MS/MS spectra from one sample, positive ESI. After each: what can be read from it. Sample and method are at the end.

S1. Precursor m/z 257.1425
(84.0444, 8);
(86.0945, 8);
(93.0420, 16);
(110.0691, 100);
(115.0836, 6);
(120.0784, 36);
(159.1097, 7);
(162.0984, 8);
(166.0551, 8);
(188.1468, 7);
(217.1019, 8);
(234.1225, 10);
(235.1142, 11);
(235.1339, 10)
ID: Low-mass fragments fit 86.0945 C5H12N+, 84.0444 C4H6NO+. RT 3.3 min.

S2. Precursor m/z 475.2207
(104.0503, 13);
(129.1017, 34) "C6H13N2O+";
(155.0757, 9);
(155.1137, 9);
(159.0573, 11) "C6H11N2OS+";
(171.0730, 42);
(181.0573, 14);
(183.1446, 12);
(201.1230, 8) "C9H17N2O3+";
(202.0967, 10) "C11H12N3O+";
(219.0757, 13) "C11H11N2O3+";
(229.1514, 100) "C11H21N2O3+";
(230.1520, 17);
(282.1011, 8)
ID: Ion C20H35N4O7S+, likely [M+H]+ of C20H34N4O7S; structure open. This scan alone may not settle the call. Estimated probability 0.93. RT 3.3 min.
Possible structures for C20H34N4O7S [M+H]+ (probability): CCC(C)C(NC(=O)C1CCCN1C(=O)C(CCSC)NC(=O)C(N)CC(=O)O)C(=O)O (in silico) 8%; CSCCC(NC(=O)C(N)CC(=O)O)C(=O)N1CCCC1C(=O)NC(CC(C)C)C(=O)O (in silico) 3%; not listed 89%

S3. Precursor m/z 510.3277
(110.0675, 5);
(116.0670, 7);
(129.0991, 6);
(136.0732, 3);
(156.0722, 5);
(171.1458, 19);
(181.1299, 3);
(183.1466, 11) "C10H19N2O+";
(199.1412, 27);
(213.1214, 100) "C10H17N2O3+";
(214.1221, 4);
(215.1341, 5);
(229.1579, 4);
(230.1393, 4)
ID: Likely CC(C)C(N)C(=O)NC(C(=O)NC(C(=O)N1CCCC1C(=O)N1CCCC1C(=O)O)C(C)C)C(C)C or a close isomer (C25H43N5O6, [M+H]+). Class: Polypeptides. Estimated probability 0.74. RT 3.1 min.
Possible structures for C25H43N5O6 [M+H]+ (probability): CC(C)C(N)C(=O)NC(C(=O)NC(C(=O)N1CCCC1C(=O)N1CCCC1C(=O)O)C(C)C)C(C)C 74%; not listed 26%

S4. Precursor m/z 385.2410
(112.0889, 7);
(120.0828, 11);
(126.0571, 8);
(127.0855, 50) "C6H11N2O+";
(136.0719, 8);
(155.0798, 51) "C7H11N2O2+";
(160.0800, 7);
(169.1303, 7);
(176.0822, 8);
(215.1382, 100) "C10H19N2O3+";
(216.1452, 7);
(217.1408, 11);
(257.1408, 7);
(272.1586, 13) "C12H22N3O4+"
ID: Ion C18H33N4O5+, likely [M+H]+ of C18H32N4O5; structure open. This scan alone may not settle the call. Estimated probability 0.71. RT 3.2 min.

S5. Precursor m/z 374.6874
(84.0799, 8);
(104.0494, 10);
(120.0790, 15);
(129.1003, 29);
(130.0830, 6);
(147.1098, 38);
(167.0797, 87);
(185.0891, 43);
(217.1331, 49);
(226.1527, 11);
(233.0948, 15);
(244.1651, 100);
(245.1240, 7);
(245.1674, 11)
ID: Low-mass fragments fit 104.0494 C7H6N+, 84.0799 C5H10N+. RT 3.3 min.

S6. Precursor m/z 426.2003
(116.0707, 10) "C5H10NO2+";
(120.0786, 69) "C8H10N+";
(121.0845, 4);
(127.0855, 8) "C6H11N2O+";
(136.0737, 100) "C8H10NO+";
(137.0755, 9);
(141.1010, 6) "C7H13N2O+";
(155.0796, 15) "C7H11N2O2+";
(186.1219, 12) "C8H16N3O2+";
(256.1280, 5) "C11H18N3O4+";
(279.1311, 4);
(283.1424, 7) "C17H19N2O2+";
(284.1190, 14) "C12H18N3O5+";
(369.2075, 5)
ID: Tentatively Phe-Tyr-Pro, NC(Cc1ccccc1)C(=O)NC(Cc1ccc(O)cc1)C(=O)N1CCCC1C(=O)O or a related isomer (C23H27N3O5, [M+H]+). Class: Carboxylic acids and derivatives. Estimated probability 0.61. RT 3.3 min.
Possible structures for C23H27N3O5 [M+H]+ (probability): Phe-Tyr-Pro, NC(Cc1ccccc1)C(=O)NC(Cc1ccc(O)cc1)C(=O)N1CCCC1C(=O)O 61%; Tyr-Phe-Pro, NC(Cc1ccc(O)cc1)C(=O)NC(Cc1ccccc1)C(=O)N1CCCC1C(=O)O 9%; not listed 30%

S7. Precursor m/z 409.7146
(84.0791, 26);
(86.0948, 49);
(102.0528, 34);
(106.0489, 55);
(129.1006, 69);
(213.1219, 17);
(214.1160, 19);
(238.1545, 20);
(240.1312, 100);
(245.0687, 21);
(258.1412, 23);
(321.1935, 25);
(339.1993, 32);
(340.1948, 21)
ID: Low-mass fragments fit 106.0489 C3H8NO3+, 102.0528 C4H8NO2+, 86.0948 C5H12N+, 84.0791 C5H10N+. Commonly read as 86.0948 (leucine or isoleucine immonium), 84.0791 (lysine or pipecolate immonium), though other structures fit. RT 2.8 min.

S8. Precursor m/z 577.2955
(136.0719, 27);
(155.0802, 25) "C7H11N2O2+";
(175.0872, 30);
(181.0938, 16);
(203.0828, 42) "C16H11+";
(229.1523, 50) "C11H21N2O3+";
(247.1246, 16);
(286.1736, 45) "C13H24N3O4+";
(292.1247, 34);
(301.0720, 100);
(332.1286, 28) "C14H22NO8+";
(358.1589, 15);
(447.1485, 22) "C20H23N4O8+";
(577.2985, 33) "C27H41N6O8+ (precursor)"
ID: Ion C27H41N6O8+, likely [M+H]+ of C27H40N6O8; structure open. Class: Polypeptides. Estimated probability 0.88. RT 3.2 min.
Possible structures for C27H40N6O8 [M+H]+ (probability): CC(C)CC(NC(=O)C1CCCN1C(=O)CNC(=O)C(CCC(N)=O)NC(=O)C(N)Cc1ccc(O)cc1)C(=O)O (in silico) 8%; CCC(C)C(NC(=O)C1CCCN1C(=O)CNC(=O)C(CCC(N)=O)NC(=O)C(N)Cc1ccc(O)cc1)C(=O)O (in silico) 3%; not listed 89%

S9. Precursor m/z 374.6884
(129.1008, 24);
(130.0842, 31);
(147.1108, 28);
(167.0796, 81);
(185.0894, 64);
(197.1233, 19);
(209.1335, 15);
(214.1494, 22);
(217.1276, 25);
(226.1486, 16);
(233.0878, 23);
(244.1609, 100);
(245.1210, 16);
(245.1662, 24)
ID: Not annotated. RT 3.3 min.

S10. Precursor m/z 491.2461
(84.0795, 17) "C5H10N+";
(98.0624, 11);
(110.0704, 20) "C5H8N3+";
(120.0815, 25);
(126.0527, 12);
(129.1013, 21) "C6H13N2O+";
(166.0847, 15) "C9H12NO2+";
(167.1139, 10) "C4H15N4O3+";
(185.1629, 14) "C10H21N2O+";
(201.1208, 31) "C9H17N2O3+";
(202.1179, 12) "C8H16N3O3+";
(227.1018, 16) "C10H15N2O4+";
(263.1371, 100) "C14H19N2O3+";
(324.1538, 14)
ID: Ion C24H35N4O7+, likely [M+H]+ of C24H34N4O7; structure open. This scan alone may not settle the call. Estimated probability 0.88. RT 3.3 min.
Possible structures for C24H34N4O7 [M+H]+ (probability): CCC(C)C(NC(=O)C(N)CC(=O)O)C(=O)N1CCCC1C(=O)NC(Cc1ccccc1)C(=O)O 16%; CC(C)C(NC(=O)C(N)CCC(=O)O)C(=O)N1CCCC1C(=O)NC(Cc1ccccc1)C(=O)O (in silico) 6%; not listed 78%

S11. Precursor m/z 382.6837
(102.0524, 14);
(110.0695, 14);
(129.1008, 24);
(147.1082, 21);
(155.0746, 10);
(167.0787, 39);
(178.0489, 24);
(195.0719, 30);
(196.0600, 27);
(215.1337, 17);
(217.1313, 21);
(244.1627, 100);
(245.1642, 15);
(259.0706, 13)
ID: Unknown. RT 3.0 min.

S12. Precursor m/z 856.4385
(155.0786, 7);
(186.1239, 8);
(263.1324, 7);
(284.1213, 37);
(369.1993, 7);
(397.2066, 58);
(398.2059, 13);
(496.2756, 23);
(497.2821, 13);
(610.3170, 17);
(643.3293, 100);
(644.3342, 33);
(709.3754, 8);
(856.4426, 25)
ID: Ion C37H62N9O14+, likely [M+H]+ of C37H61N9O14; structure open. Class: Carboxylic acids and derivatives. Estimated probability 0.79. RT 3.2 min.
Possible structures for C37H61N9O14 [M+H]+ (probability): CCC(C)C(NC(=O)C(CCC(=O)O)NC(=O)CNC(=O)C1CCCN1C(=O)C(NC(=O)C(N)CC(N)=O)C(C)C)C(=O)NC(C(=O)NC(CCC(=O)O)C(=O)O)C(C)C (in silico) 7%; CC(C)CC(NC(=O)C(CCC(=O)O)NC(=O)CNC(=O)C1CCCN1C(=O)C(NC(=O)C(N)CC(N)=O)C(C)C)C(=O)NC(C(=O)NC(CCC(=O)O)C(=O)O)C(C)C (in silico) 4%; not listed 89%

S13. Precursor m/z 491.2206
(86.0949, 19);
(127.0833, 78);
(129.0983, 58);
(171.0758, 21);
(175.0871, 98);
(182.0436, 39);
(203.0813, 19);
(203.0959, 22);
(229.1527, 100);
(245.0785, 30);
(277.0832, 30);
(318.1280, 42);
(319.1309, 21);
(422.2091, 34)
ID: Low-mass fragments fit 86.0949 C5H12N+. Commonly read as 86.0949 (leucine or isoleucine immonium), though other structures fit. RT 2.8 min.

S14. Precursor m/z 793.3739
(136.0746, 27) "C8H10NO+";
(203.1023, 100);
(242.1450, 29) "C6H20N5O5+";
(331.1615, 95);
(350.1396, 23);
(357.1740, 38);
(366.1638, 34);
(411.1873, 64);
(428.2103, 78);
(429.2116, 21);
(563.2834, 35);
(573.2697, 22);
(591.2775, 69);
(793.3760, 37)
ID: Tentative composition C35H53N8O13+. Estimated probability 0.69. RT 3.1 min.

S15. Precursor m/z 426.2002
(116.0687, 23) "C5H10NO2+";
(120.0790, 80) "C8H10N+";
(127.0854, 8) "C6H11N2O+";
(136.0738, 100) "C8H10NO+";
(137.0777, 14);
(141.0990, 12);
(155.0817, 14) "C7H11N2O2+";
(185.0903, 10) "C8H13N2O3+";
(186.1242, 7);
(215.1382, 11) "C10H19N2O3+";
(244.1301, 8) "C15H18NO2+";
(256.1377, 10);
(283.1411, 19) "C17H19N2O2+";
(284.1221, 23) "C12H18N3O5+"
ID: Tentatively Phe-Tyr-Pro, NC(Cc1ccccc1)C(=O)NC(Cc1ccc(O)cc1)C(=O)N1CCCC1C(=O)O or a related isomer (C23H27N3O5, [M+H]+). Class: Carboxylic acids and derivatives. Estimated probability 0.59. RT 3.4 min.
Possible structures for C23H27N3O5 [M+H]+ (probability): Phe-Tyr-Pro, NC(Cc1ccccc1)C(=O)NC(Cc1ccc(O)cc1)C(=O)N1CCCC1C(=O)O 59%; Tyr-Phe-Pro, NC(Cc1ccc(O)cc1)C(=O)NC(Cc1ccccc1)C(=O)N1CCCC1C(=O)O 9%; not listed 32%

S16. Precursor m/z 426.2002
(84.0433, 11) "C4H6NO+";
(91.0519, 8) "C7H7+";
(116.0665, 24);
(120.0796, 59) "C8H10N+";
(127.0854, 11) "C6H11N2O+";
(130.0496, 10) "C5H8NO3+";
(136.0743, 100) "C8H10NO+";
(141.0995, 9) "C7H13N2O+";
(155.0818, 30) "C7H11N2O2+";
(201.1211, 14) "C9H17N2O3+";
(244.1644, 7) "C11H22N3O3+";
(256.1233, 9);
(283.1443, 9);
(284.1244, 17)
ID: Tentatively Phe-Tyr-Pro, NC(Cc1ccccc1)C(=O)NC(Cc1ccc(O)cc1)C(=O)N1CCCC1C(=O)O or a related isomer (C23H27N3O5, [M+H]+). Class: Carboxylic acids and derivatives. Estimated probability 0.57. RT 3.3 min.
Possible structures for C23H27N3O5 [M+H]+ (probability): Phe-Tyr-Pro, NC(Cc1ccccc1)C(=O)NC(Cc1ccc(O)cc1)C(=O)N1CCCC1C(=O)O 57%; Tyr-Phe-Pro, NC(Cc1ccc(O)cc1)C(=O)NC(Cc1ccccc1)C(=O)N1CCCC1C(=O)O 9%; not listed 34%

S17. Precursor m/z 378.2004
(86.0936, 3);
(91.0537, 8) "C7H7+";
(107.0492, 3);
(110.0704, 13) "C5H8N3+";
(116.0678, 12);
(119.0441, 4) "C3H7N2O3+";
(120.0786, 4) "C8H10N+";
(129.0996, 7) "C6H13N2O+";
(136.0739, 100) "C8H10NO+";
(137.0753, 9);
(148.0580, 3);
(167.0869, 4);
(217.1298, 3);
(235.1435, 9) "C13H19N2O2+"
ID: Likely Tyr-Val-Pro, CC(C)C(NC(=O)C(N)Cc1ccc(O)cc1)C(=O)N1CCCC1C(=O)O or a close isomer (C19H27N3O5, [M+H]+). Class: Carboxylic acids and derivatives. Estimated probability 0.74. RT 2.9 min.
Possible structures for C19H27N3O5 [M+H]+ (probability): Tyr-Val-Pro, CC(C)C(NC(=O)C(N)Cc1ccc(O)cc1)C(=O)N1CCCC1C(=O)O 74%; not listed 26%

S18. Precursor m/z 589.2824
(102.0541, 10) "C4H8NO2+";
(171.0790, 6) "C12H11O+";
(187.1060, 100) "C8H15N2O3+";
(188.1059, 9) "C12H14NO+";
(189.0860, 6);
(198.0860, 5) "C8H12N3O3+";
(201.1266, 5) "C14H17O+";
(215.1007, 19);
(229.1165, 11);
(245.0756, 5);
(246.1425, 8) "C10H20N3O4+";
(270.1425, 5) "C12H20N3O4+";
(294.1433, 15) "C14H20N3O4+";
(344.1400, 8)
ID: Ion C24H41N6O11+, likely [M+H]+ of C24H40N6O11; structure open. This scan alone may not settle the call. Estimated probability 0.91. RT 3.1 min.
Possible structures for C24H40N6O11 [M+H]+ (probability): CC(C)CC(NC(=O)C(CC(N)=O)NC(=O)C(CCC(=O)O)NC(=O)C(NC(=O)C(N)CC(=O)O)C(C)C)C(=O)O (in silico) 7%; CCC(C)C(NC(=O)C(CC(N)=O)NC(=O)C(CCC(=O)O)NC(=O)C(NC(=O)C(N)CC(=O)O)C(C)C)C(=O)O (in silico) 4%; not listed 89%

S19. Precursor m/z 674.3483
(147.0738, 8);
(187.1440, 3);
(215.1361, 2);
(227.1005, 3);
(233.1266, 12) "C13H17N2O2+";
(244.1268, 100);
(245.1301, 12);
(261.1203, 7) "C14H17N2O3+";
(268.1633, 5) "C13H22N3O3+";
(407.1930, 4);
(504.2411, 11);
(505.2458, 3)
ID: Tentatively CC(N)C(=O)NC(C(=O)N1CCCC1C(=O)NC(Cc1ccc(O)cc1)C(=O)N1CCCC1C(=O)NC(CCC(N)=O)C(=O)O)C(C)C or a related isomer (C32H47N7O9, [M+H]+). Estimated probability 0.50. RT 3.1 min.
Possible structures for C32H47N7O9 [M+H]+ (probability): CC(N)C(=O)NC(C(=O)N1CCCC1C(=O)NC(Cc1ccc(O)cc1)C(=O)N1CCCC1C(=O)NC(CCC(N)=O)C(=O)O)C(C)C 50%; not listed 50%

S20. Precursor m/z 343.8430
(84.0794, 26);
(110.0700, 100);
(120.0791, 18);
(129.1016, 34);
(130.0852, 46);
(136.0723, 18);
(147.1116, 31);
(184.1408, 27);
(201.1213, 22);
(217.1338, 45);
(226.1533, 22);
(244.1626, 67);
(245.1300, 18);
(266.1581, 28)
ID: Low-mass fragments fit 84.0794 C5H10N+. Commonly read as 84.0794 (lysine or pipecolate immonium), though other structures fit. RT 2.8 min.

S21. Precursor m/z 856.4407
(214.1179, 5) "C9H16N3O3+";
(284.1213, 28);
(369.2081, 8);
(397.2043, 31);
(398.2052, 7);
(496.2710, 18);
(497.2307, 5);
(497.2766, 6);
(610.3179, 13);
(643.3263, 100);
(644.3279, 34);
(645.3325, 6);
(709.3849, 9);
(856.4371, 31) "C37H62N9O14+ (precursor)"
ID: Ion C37H62N9O14+, likely [M+H]+ of C37H61N9O14; structure open. Estimated probability 0.84. RT 3.3 min.
Possible structures for C37H61N9O14 [M+H]+ (probability): CCC(C)C(NC(=O)C(CCC(=O)O)NC(=O)CNC(=O)C1CCCN1C(=O)C(NC(=O)C(N)CC(N)=O)C(C)C)C(=O)NC(C(=O)NC(CCC(=O)O)C(=O)O)C(C)C (in silico) 7%; CC(C)CC(NC(=O)C(CCC(=O)O)NC(=O)CNC(=O)C1CCCN1C(=O)C(NC(=O)C(N)CC(N)=O)C(C)C)C(=O)NC(C(=O)NC(CCC(=O)O)C(=O)O)C(C)C (in silico) 4%; not listed 89%

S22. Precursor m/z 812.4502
(186.0818, 19);
(211.1414, 15);
(217.1153, 32);
(257.1552, 19) "C6H21N6O5+";
(285.1519, 33);
(294.1765, 13);
(312.1891, 82);
(313.1907, 11);
(318.1597, 21);
(528.2968, 100);
(529.3054, 28);
(596.3416, 22);
(597.3232, 9);
(812.4476, 13) "C36H62N9O12+ (precursor)"
ID: Ion C36H62N9O12+, likely [M+H]+ of C36H61N9O12; structure open. Estimated probability 0.78. RT 3.2 min.

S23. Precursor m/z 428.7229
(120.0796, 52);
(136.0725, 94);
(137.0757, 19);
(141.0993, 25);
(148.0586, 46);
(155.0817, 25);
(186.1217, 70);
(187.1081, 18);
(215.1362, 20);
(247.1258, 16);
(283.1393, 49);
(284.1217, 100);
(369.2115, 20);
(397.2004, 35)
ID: Unknown. RT 3.4 min.

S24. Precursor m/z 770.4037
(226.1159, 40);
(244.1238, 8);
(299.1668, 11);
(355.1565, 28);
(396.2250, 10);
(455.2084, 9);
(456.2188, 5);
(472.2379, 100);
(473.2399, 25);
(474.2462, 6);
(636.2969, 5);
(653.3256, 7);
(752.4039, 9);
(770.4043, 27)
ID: Tentative composition C33H56N9O12+. Estimated probability 0.65. RT 3.3 min.

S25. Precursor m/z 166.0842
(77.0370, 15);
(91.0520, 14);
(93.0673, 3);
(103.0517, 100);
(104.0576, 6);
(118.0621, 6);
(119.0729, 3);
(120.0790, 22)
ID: Neutral losses: CH2O2 to 120.0790, C2H5NO2 to 91.0520. RT 0.7 min.

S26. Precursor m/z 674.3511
(147.0743, 14) "C5H11N2O3+";
(187.1420, 21) "C9H19N2O2+";
(215.1380, 27) "C10H19N2O3+";
(217.0803, 11);
(233.1269, 19) "C13H17N2O2+";
(244.1268, 100);
(245.1293, 10);
(247.1241, 12);
(261.1204, 11) "C14H17N2O3+";
(268.1622, 8) "C13H22N3O3+";
(316.1476, 7);
(407.1975, 9);
(431.2034, 9);
(504.2378, 18)
ID: Ion C32H48N7O9+, likely [M+H]+ of C32H47N7O9; structure open. Estimated probability 0.76. RT 3.0 min.
Possible structures for C32H47N7O9 [M+H]+ (probability): CC(N)C(=O)NC(C(=O)N1CCCC1C(=O)NC(Cc1ccc(O)cc1)C(=O)N1CCCC1C(=O)NC(CCC(N)=O)C(=O)O)C(C)C 14%; not listed 86%

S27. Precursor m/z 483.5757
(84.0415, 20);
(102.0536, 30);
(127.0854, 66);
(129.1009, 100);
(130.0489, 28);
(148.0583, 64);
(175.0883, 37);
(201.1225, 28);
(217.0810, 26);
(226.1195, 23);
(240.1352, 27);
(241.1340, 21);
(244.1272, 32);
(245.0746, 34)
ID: Low-mass fragments fit 130.0489 C5H8NO3+, 102.0536 C4H8NO2+. RT 3.1 min.

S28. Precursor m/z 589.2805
(136.0760, 9) "C8H10NO+";
(171.0722, 11);
(187.1063, 100) "C8H15N2O3+";
(188.1132, 14) "C6H14N5O2+";
(199.0677, 10);
(212.0903, 11);
(215.1030, 28);
(226.0772, 15);
(229.1173, 23);
(242.1137, 10);
(242.1464, 11);
(244.0941, 16) "C14H14NO3+";
(294.1408, 19);
(344.1449, 15) "C14H22N3O7+"
ID: Ion C24H41N6O11+, likely [M+H]+ of C24H40N6O11; structure open. This scan alone may not settle the call. Estimated probability 0.91. RT 3.0 min.
Possible structures for C24H40N6O11 [M+H]+ (probability): CC(C)CC(NC(=O)C(CC(N)=O)NC(=O)C(CCC(=O)O)NC(=O)C(NC(=O)C(N)CC(=O)O)C(C)C)C(=O)O (in silico) 7%; CCC(C)C(NC(=O)C(CC(N)=O)NC(=O)C(CCC(=O)O)NC(=O)C(NC(=O)C(N)CC(=O)O)C(C)C)C(=O)O (in silico) 4%; not listed 89%

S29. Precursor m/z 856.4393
(214.1175, 9) "C9H16N3O3+";
(284.1213, 39);
(285.1248, 8);
(369.2114, 10);
(397.2038, 45);
(398.2149, 10);
(496.2759, 22);
(497.2296, 10);
(497.2766, 8);
(610.3150, 18);
(643.3288, 100);
(644.3288, 29);
(709.3880, 10);
(856.4438, 25) "C37H62N9O14+ (precursor)"
ID: Ion C37H62N9O14+, likely [M+H]+ of C37H61N9O14; structure open. Class: Carboxylic acids and derivatives. Estimated probability 0.84. RT 3.4 min.
Possible structures for C37H61N9O14 [M+H]+ (probability): CCC(C)C(NC(=O)C(CCC(=O)O)NC(=O)CNC(=O)C1CCCN1C(=O)C(NC(=O)C(N)CC(N)=O)C(C)C)C(=O)NC(C(=O)NC(CCC(=O)O)C(=O)O)C(C)C (in silico) 7%; CC(C)CC(NC(=O)C(CCC(=O)O)NC(=O)CNC(=O)C1CCCN1C(=O)C(NC(=O)C(N)CC(N)=O)C(C)C)C(=O)NC(C(=O)NC(CCC(=O)O)C(=O)O)C(C)C (in silico) 4%; not listed 89%

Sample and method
Species: Mus musculus
Acquired on: maXis
Preparation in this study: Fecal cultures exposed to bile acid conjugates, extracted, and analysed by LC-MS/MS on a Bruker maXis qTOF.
Dose: 50 uM
Treatment: Phe-conjugated bile acid
Method: LC-MS maXis
Material: fecal culture
Project: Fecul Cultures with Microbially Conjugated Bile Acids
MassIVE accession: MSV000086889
